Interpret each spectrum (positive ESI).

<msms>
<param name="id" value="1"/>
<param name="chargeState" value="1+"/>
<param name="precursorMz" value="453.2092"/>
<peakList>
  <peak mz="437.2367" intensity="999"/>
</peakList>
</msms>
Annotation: Ion formula probably C21H34NaO9+. Some main peaks are unassigned, so the spectrum may be mixed. Elutes at 182 s.

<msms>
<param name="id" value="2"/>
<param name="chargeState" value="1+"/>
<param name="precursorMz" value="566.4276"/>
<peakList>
  <peak mz="209.1659" intensity="101" ion="C12H21N2O+"/>
  <peak mz="322.2497" intensity="206" ion="C18H32N3O2+"/>
  <peak mz="435.3341" intensity="332" ion="C24H43N4O3+"/>
  <peak mz="453.3463" intensity="92" ion="C29H45N2O2+"/>
  <peak mz="548.4179" intensity="712" ion="C30H54N5O4+"/>
  <peak mz="566.4283" intensity="999" ion="C30H56N5O5+ (precursor)"/>
</peakList>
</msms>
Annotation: [M+H]+ of C30H55N5O5; best candidate, uncertain: O=C1CCCCCNC(=O)CCCCCNC(=O)CCCCCNC(=O)CCCCCNC(=O)CCCCCN1. Class: Lactams. Elutes at 202 s.
Candidates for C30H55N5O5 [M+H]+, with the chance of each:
  0.65 O=C1CCCCCNC(=O)CCCCCNC(=O)CCCCCNC(=O)CCCCCNC(=O)CCCCCN1
  0.35 something else

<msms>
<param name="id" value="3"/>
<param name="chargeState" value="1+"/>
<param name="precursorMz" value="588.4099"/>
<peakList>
  <peak mz="209.1659" intensity="13" ion="C12H21N2O+"/>
  <peak mz="322.2497" intensity="27"/>
  <peak mz="435.3341" intensity="44"/>
  <peak mz="453.3463" intensity="12"/>
  <peak mz="548.4179" intensity="95" ion="C30H54N5O4+"/>
  <peak mz="566.4283" intensity="133"/>
  <peak mz="588.4102" intensity="999" ion="C30H55N5NaO5+ (precursor)"/>
</peakList>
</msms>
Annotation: Ion formula probably C30H55N5NaO5+. This ion alone may not settle the call. Elutes at 202 s.

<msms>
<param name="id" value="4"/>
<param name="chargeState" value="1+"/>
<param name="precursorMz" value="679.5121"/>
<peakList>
  <peak mz="209.1657" intensity="24" ion="C12H21N2O+"/>
  <peak mz="322.2490" intensity="78" ion="C18H32N3O2+"/>
  <peak mz="435.3333" intensity="81" ion="C24H43N4O3+"/>
  <peak mz="548.4182" intensity="140"/>
  <peak mz="566.4297" intensity="83"/>
  <peak mz="661.5011" intensity="553" ion="C36H65N6O5+"/>
  <peak mz="679.5123" intensity="999" ion="C36H67N6O6+ (precursor)"/>
</peakList>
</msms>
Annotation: [M+H]+ of C36H66N6O6; best candidate, uncertain: O=C1CCCCCNC(=O)CCCCCNC(=O)CCCCCNC(=O)CCCCCNC(=O)CCCCCNC(=O)CCCCCN1. Elutes at 210 s.
Candidates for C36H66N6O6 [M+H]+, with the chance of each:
  0.57 O=C1CCCCCNC(=O)CCCCCNC(=O)CCCCCNC(=O)CCCCCNC(=O)CCCCCNC(=O)CCCCCN1
  0.43 something else

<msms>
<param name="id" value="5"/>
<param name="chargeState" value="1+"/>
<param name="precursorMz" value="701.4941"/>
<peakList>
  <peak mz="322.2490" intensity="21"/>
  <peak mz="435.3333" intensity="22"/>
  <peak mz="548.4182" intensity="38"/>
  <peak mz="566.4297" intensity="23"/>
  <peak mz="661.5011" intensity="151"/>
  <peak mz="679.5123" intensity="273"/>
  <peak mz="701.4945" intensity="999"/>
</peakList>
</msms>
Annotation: Ion formula probably C36H66N6NaO6+. This ion alone may not settle the call. Elutes at 210 s.

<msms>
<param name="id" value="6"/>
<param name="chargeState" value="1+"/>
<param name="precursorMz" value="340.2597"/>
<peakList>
  <peak mz="114.0918" intensity="999" ion="C6H12NO+"/>
  <peak mz="209.1657" intensity="508" ion="C12H21N2O+"/>
  <peak mz="227.1747" intensity="269" ion="C12H23N2O2+"/>
</peakList>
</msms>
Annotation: Ion formula probably C18H34N3O3+. Elutes at 210 s.
Candidates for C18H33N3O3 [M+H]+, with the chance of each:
  0.16 O=C1CCCCCNC(=O)CCCCCNC(=O)CCCCCN1
  0.84 something else

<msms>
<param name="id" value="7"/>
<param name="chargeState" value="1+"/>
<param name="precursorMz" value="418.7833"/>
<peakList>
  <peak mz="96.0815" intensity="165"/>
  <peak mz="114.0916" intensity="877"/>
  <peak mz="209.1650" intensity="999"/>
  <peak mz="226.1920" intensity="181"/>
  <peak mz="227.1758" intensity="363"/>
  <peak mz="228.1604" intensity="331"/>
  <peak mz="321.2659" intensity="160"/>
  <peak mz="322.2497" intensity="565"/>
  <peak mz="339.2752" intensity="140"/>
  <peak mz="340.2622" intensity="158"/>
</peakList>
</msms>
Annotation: By mass alone: 114.0916 C6H12NO+, 96.0815 C6H10N+. Elutes at 216 s.

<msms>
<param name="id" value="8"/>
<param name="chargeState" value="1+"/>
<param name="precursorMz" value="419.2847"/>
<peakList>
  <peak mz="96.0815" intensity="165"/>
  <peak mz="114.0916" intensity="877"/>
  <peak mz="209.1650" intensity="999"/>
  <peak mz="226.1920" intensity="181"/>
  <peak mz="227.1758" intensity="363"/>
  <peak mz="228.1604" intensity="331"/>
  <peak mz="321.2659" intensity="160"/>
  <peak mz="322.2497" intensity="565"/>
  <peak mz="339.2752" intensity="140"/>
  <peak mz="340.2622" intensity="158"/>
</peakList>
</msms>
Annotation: By mass alone: 114.0916 C6H12NO+, 96.0815 C6H10N+. Elutes at 216 s.

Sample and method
Species: Bacillus
Instrument: Waters Vion IMS QTof
Extract: ethyl acetate
Material: fermentation broth supernatant
Strain: Bacillus phylogenetic group B1
Sample: chromatography: Reversed phase; ACQUITY UPLC BEH C18 (50 x 2.1mm,1.7um)
Dataset: Metabolomics and Molecular Networking-Guided Screening of Bacillus-Derived Bioactive Compounds Against a Highly Lethal Vibrio Species
